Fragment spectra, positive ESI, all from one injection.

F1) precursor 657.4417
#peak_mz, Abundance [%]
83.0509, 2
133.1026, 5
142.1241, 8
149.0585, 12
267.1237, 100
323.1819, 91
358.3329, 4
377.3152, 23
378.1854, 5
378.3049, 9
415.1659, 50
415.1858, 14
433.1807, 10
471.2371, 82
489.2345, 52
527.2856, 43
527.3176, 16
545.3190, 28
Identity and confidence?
Ion formula probably C39H61O8+. Another ion of the same compound would help confirm this. (p = 0.67). RT 8.3 min.
Assigned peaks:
- 133.1026 = C10H13+
- 149.0585 = C9H9O2+
- 267.1237 = C14H19O5+
- 323.1819 = C25H23+
- 471.2371 = C27H35O7+

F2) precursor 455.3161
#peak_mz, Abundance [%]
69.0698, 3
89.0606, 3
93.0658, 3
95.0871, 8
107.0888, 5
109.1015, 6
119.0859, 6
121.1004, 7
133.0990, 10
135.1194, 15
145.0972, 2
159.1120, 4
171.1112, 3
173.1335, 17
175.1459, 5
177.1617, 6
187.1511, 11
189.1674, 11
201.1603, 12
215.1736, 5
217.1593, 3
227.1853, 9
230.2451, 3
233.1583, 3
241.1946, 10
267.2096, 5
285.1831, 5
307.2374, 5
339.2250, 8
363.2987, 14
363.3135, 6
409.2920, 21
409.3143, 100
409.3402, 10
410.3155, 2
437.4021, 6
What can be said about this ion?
Ion formula probably C29H43O4+. RT 8.3 min.

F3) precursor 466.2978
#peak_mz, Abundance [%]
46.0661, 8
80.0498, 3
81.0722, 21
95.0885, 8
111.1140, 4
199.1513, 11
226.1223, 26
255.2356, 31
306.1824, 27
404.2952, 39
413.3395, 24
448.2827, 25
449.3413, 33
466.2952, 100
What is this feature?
Low-mass fragments fit 80.0498 C5H6N+, 46.0661 C2H8N+. No formula scored well. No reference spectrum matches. RT 8.3 min.

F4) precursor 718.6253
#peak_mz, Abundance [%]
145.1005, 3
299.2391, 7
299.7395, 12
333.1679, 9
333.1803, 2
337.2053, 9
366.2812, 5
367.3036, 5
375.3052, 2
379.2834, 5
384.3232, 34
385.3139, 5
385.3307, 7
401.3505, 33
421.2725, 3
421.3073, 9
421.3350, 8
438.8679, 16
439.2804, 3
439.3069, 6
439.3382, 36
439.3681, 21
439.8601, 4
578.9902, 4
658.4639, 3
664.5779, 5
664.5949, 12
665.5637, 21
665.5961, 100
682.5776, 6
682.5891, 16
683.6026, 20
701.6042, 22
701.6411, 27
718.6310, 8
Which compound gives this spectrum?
Losses from the precursor: NH3 to 701.6042, 3 H2O to 664.5949. No formula scored well. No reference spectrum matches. RT 8.4 min.

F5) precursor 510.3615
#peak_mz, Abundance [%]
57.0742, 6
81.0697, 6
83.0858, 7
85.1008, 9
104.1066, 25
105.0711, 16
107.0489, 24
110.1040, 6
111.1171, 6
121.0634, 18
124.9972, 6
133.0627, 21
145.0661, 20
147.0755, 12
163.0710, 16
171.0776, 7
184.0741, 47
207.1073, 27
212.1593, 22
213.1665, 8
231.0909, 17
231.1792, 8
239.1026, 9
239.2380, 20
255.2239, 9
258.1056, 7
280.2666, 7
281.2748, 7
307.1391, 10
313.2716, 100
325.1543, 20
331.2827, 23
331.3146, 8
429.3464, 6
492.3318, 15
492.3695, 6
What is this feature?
Low-mass fragments fit 147.0755 C5H11N2O3+, 111.1171 C8H15+, 104.1066 C5H14NO+, 85.1008 C6H13+, 83.0858 C6H11+. Often a marker: 104.1066 (choline); isomers are possible. No formula scored well. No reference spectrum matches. RT 8.4 min.

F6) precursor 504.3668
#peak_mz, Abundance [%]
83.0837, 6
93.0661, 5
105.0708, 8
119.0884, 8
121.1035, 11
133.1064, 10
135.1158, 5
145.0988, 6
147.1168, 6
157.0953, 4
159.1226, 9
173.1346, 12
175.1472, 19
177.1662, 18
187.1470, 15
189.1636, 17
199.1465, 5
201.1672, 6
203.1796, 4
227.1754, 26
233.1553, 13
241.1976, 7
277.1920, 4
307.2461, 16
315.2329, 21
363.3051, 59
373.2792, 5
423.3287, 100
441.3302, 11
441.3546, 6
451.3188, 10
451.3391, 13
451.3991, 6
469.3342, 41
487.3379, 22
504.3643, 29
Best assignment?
Ion formula probably C30H50NO5+. (p = 0.81). RT 8.4 min.
Assigned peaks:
- 105.0708 = C8H9+
- 135.1158 = C10H15+
- 147.1168 = C11H15+
- 175.1472 = C13H19+
- 187.1470 = C14H19+
- 189.1636 = C14H21+
- 199.1465 = C15H19+
- 203.1796 = C15H23+
- 233.1553 = C15H21O2+
- 307.2461 = C16H35O5+
- 315.2329 = C21H31O2+
- 363.3051 = C27H39+
- 423.3287 = C29H43O2+
- 451.3188 = C30H43O3+
- 451.3391 = C27H47O5+
- 469.3342 = C30H45O4+
- 487.3379 = C30H47O5+
- 504.3643 = precursor

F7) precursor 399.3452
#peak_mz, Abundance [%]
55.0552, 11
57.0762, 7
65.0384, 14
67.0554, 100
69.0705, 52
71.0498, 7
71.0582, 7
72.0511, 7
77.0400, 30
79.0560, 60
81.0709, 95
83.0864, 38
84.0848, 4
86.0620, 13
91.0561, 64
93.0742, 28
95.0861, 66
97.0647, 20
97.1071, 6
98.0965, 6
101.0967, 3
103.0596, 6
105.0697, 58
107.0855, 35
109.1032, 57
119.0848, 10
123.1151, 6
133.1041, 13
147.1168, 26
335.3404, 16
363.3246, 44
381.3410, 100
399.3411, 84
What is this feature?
Ion C24H47O4+, likely [M+H]+ of C24H46O4; structure open. (p = 0.74). RT 8.4 min.
Assigned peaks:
- 55.0552 = C4H7+
- 65.0384 = C5H5+
- 67.0554 = C5H7+
- 69.0705 = C5H9+
- 71.0498 = C4H7O+
- 77.0400 = C6H5+
- 81.0709 = C6H9+
- 83.0864 = C6H11+
- 95.0861 = C7H11+
- 97.0647 = C6H9O+
- 105.0697 = C8H9+
- 107.0855 = C8H11+
- 119.0848 = C9H11+
- 147.1168 = C11H15+
- 363.3246 = C24H43O2+

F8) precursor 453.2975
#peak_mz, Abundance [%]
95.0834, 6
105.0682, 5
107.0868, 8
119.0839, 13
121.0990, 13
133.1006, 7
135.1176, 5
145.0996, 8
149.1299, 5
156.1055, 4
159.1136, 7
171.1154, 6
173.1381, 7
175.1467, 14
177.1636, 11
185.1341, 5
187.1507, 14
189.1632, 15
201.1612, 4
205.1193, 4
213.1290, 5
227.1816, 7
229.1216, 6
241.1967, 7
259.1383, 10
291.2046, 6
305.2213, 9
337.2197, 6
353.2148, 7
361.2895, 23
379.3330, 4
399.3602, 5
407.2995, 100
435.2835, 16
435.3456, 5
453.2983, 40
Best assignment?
Ion formula probably C29H41O4+. A better scan would help confirm this. Some main peaks are unassigned, so the spectrum may be mixed. RT 8.4 min.

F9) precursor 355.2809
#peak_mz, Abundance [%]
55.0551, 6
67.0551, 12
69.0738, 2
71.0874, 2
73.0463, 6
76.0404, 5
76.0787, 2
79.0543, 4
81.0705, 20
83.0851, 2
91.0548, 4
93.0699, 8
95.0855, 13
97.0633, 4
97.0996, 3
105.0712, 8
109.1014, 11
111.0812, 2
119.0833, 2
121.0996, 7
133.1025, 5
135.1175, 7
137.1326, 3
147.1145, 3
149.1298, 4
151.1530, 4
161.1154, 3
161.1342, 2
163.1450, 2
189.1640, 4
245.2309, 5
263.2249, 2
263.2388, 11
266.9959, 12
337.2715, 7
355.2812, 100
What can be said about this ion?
Ion C21H39O4+, likely [M+H]+ of C21H38O4; structure open. A better scan would help confirm this. (p = 0.71). RT 8.4 min.
Assigned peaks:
- 55.0551 = C4H7+
- 67.0551 = C5H7+
- 79.0543 = C6H7+
- 81.0705 = C6H9+
- 83.0851 = C6H11+
- 91.0548 = C7H7+
- 93.0699 = C7H9+
- 95.0855 = C7H11+
- 97.0633 = C6H9O+
- 105.0712 = C8H9+
- 109.1014 = C8H13+
- 111.0812 = C7H11O+
- 133.1025 = C10H13+
- 135.1175 = C10H15+
- 137.1326 = C10H17+
- 189.1640 = C14H21+
- 263.2388 = C18H31O+
- 337.2715 = C21H37O3+
- 355.2812 = precursor

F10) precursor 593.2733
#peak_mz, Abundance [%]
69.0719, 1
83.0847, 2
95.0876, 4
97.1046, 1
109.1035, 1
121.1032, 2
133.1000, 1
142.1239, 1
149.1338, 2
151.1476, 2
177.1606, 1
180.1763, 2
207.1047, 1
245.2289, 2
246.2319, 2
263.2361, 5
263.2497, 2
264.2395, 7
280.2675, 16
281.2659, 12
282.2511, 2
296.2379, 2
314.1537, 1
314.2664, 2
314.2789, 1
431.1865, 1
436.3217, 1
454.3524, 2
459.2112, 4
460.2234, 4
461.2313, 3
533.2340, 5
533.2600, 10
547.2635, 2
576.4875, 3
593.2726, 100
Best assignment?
Losses from the precursor: C5H8O4 to 461.2313. Low-mass fragments fit 149.1338 C11H17+, 142.1239 C8H16NO+, 83.0847 C6H11+. No formula scored well. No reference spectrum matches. RT 8.4 min.

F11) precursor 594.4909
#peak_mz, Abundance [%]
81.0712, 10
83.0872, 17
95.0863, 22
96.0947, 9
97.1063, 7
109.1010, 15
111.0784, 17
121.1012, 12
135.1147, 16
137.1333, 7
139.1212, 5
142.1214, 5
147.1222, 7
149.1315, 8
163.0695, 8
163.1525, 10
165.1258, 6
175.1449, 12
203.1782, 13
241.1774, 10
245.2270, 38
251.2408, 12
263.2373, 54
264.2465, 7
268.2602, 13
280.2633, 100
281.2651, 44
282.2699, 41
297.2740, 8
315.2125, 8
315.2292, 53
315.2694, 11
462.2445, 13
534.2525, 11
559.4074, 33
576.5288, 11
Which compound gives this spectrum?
Low-mass fragments fit 137.1333 C10H17+, 121.1012 C9H13+, 95.0863 C7H11+, 81.0712 C6H9+. No formula scored well. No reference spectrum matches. RT 8.5 min.

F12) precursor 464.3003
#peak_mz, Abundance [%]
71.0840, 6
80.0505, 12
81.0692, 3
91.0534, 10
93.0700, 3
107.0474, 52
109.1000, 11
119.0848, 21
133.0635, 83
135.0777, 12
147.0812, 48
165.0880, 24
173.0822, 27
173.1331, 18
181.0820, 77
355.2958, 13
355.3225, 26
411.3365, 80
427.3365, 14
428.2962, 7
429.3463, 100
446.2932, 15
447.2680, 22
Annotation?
Ion formula probably C26H42NO6+. RT 8.5 min.

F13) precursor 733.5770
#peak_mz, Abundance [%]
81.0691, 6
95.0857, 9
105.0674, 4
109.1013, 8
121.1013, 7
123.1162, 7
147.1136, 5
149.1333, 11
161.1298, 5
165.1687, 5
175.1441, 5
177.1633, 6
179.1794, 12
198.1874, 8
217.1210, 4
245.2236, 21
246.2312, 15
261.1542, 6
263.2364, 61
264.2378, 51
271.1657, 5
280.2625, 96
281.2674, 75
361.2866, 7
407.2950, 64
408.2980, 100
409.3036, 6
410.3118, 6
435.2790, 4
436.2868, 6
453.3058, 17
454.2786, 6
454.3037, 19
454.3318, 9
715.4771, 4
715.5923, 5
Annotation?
Low-mass fragments fit 149.1333 C11H17+, 121.1013 C9H13+, 109.1013 C8H13+, 95.0857 C7H11+. No formula scored well. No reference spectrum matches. RT 8.5 min.

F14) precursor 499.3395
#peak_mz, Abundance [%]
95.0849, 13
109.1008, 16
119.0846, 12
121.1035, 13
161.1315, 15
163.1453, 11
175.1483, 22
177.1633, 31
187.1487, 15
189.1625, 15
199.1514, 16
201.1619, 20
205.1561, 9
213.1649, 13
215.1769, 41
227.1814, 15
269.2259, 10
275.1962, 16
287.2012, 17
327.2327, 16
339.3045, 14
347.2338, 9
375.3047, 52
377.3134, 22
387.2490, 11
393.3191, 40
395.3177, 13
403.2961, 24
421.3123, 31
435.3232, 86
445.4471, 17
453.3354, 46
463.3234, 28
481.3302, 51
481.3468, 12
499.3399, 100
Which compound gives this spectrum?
Ion formula probably C31H47O5+. (p = 0.82). RT 8.6 min.
Assigned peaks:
- 95.0849 = C7H11+
- 109.1008 = C8H13+
- 119.0846 = C9H11+
- 161.1315 = C12H17+
- 175.1483 = C13H19+
- 177.1633 = C13H21+
- 187.1487 = C14H19+
- 189.1625 = C14H21+
- 213.1649 = C16H21+
- 227.1814 = C17H23+
- 269.2259 = C20H29+
- 287.2012 = C19H27O2+
- 327.2327 = C22H31O2+
- 339.3045 = C25H39+
- 375.3047 = C28H39+
- 393.3191 = C28H41O+
- 395.3177 = C24H43O4+
- 403.2961 = C29H39O+
- 421.3123 = C29H41O2+
- 435.3232 = C30H43O2+
- 453.3354 = C30H45O3+
- 463.3234 = C31H43O3+
- 481.3302 = C31H45O4+
- 499.3399 = precursor

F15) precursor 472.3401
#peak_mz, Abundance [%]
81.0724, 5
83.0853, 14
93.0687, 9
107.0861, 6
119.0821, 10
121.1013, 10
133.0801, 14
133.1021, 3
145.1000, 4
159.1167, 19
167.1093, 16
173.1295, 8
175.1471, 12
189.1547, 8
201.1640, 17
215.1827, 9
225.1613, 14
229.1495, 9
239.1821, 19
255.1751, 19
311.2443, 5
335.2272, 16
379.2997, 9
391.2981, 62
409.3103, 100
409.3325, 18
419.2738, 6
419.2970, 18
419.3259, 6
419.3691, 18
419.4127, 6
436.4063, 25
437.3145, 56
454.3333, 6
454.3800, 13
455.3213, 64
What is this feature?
Ion formula probably C29H46NO4+. RT 8.6 min.

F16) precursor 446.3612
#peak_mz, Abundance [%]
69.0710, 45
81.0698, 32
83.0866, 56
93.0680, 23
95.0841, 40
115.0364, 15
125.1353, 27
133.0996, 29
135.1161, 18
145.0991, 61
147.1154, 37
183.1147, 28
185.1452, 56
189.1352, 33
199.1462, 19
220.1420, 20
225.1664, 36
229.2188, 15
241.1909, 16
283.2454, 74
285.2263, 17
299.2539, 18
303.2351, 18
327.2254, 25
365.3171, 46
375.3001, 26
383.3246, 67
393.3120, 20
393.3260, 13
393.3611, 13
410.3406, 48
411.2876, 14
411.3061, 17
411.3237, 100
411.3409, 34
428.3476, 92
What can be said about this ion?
Losses from the precursor: H2O + NH3 to 411.3237, 2 H2O to 410.3406. Low-mass fragments fit 83.0866 C6H11+, 81.0698 C6H9+, 69.0710 C5H9+. No formula scored well. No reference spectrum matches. RT 8.6 min.

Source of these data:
Source given for the study: unidentified soil organisms
Instrument: TripleTOF 5600
Study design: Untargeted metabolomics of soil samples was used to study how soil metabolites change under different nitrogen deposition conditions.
Method: positive mode, TripleTOF 5600
Material: soil
Title: Nitrogen deposition soil samples
Keywords: untargeted soil metabolomics
